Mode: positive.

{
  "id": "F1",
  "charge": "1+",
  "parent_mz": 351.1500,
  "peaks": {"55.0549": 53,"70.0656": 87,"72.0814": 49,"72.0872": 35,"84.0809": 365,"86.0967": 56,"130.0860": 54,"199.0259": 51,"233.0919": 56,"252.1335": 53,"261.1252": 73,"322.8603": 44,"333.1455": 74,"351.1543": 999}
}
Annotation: Small ions: 86.0967 C5H12N+, 84.0809 C5H10N+, 72.0814 C4H10N+, 70.0656 C4H8N+, 55.0549 C4H7+. Often a marker: 86.0967 (leucine or isoleucine immonium), 84.0809 (lysine or pipecolate immonium), 70.0656 (proline immonium); isomers are possible. Eluted at 34 s.

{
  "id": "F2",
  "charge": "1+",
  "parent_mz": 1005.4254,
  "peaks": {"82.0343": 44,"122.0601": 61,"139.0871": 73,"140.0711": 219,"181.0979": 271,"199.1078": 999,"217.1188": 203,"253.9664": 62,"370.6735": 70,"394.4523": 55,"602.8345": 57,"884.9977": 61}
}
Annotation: Small ions: 140.0711 C7H10NO2+, 139.0871 C7H11N2O+. Eluted at 34 s.

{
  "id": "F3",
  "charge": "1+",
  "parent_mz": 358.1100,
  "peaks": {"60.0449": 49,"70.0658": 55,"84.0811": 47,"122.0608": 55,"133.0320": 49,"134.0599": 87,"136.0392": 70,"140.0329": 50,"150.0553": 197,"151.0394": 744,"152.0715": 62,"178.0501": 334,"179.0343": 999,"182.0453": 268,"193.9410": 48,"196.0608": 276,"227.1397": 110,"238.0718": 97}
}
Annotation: Small ions: 152.0715 C8H10NO2+, 122.0608 C7H8NO+, 70.0658 C4H8N+. Eluted at 57 s.

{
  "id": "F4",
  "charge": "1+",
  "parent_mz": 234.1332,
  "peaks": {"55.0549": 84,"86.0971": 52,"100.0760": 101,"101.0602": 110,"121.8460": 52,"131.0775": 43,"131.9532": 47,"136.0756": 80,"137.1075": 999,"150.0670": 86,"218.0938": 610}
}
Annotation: Tentative composition C10H20NO5+. This ion alone may not settle the call. Much of the strong signal is not assigned to this ion. Eluted at 64 s.

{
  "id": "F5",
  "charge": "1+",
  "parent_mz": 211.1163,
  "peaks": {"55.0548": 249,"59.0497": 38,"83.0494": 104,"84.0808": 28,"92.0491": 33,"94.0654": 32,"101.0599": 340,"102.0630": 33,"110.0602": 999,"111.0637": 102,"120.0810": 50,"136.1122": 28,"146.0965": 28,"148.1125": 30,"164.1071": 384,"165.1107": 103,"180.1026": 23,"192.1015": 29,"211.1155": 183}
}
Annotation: Small ions: 83.0494 C5H7O+, 55.0548 C4H7+. Eluted at 108 s.

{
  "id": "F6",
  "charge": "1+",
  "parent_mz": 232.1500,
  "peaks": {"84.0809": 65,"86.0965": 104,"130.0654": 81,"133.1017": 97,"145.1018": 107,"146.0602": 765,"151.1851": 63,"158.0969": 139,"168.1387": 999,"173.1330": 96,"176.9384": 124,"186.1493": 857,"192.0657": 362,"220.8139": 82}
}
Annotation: Unassigned. Eluted at 140 s.

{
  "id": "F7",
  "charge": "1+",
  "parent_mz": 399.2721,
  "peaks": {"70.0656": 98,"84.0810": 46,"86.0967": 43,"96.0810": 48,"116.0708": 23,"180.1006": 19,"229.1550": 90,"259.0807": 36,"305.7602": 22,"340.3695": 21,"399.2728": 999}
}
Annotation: Small ions: 116.0708 C5H10NO2+, 96.0810 C6H10N+, 86.0967 C5H12N+, 84.0810 C5H10N+, 70.0656 C4H8N+. Often a marker: 86.0967 (leucine or isoleucine immonium), 84.0810 (lysine or pipecolate immonium), 70.0656 (proline immonium); isomers are possible. Eluted at 180 s.

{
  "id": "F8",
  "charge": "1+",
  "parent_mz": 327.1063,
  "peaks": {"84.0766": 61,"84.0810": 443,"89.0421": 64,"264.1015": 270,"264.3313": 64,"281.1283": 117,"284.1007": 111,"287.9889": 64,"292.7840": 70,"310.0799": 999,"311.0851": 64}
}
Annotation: Tentative formulas, best first: C15H18F2N2O2P+ (57% of fragment height); C16H18ClF2N2O+ (57% of fragment height). Losses from the precursor: NH3 to 310.0799, HNCO to 284.1007. Small ions: 84.0810 C5H10N+. Often a marker: 84.0810 (lysine or pipecolate immonium); isomers are possible. Eluted at 191 s.

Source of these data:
Organism or sample type: Rattus norvegicus
Instrument: Q Exactive
Preparation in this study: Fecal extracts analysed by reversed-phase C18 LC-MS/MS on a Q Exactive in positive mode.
Material: feces
Treatment: prebiotic diet
Title: ONR Primary - Rat - fecal
Tags: ONR, Stool, metabolomics, sleep, GNPS
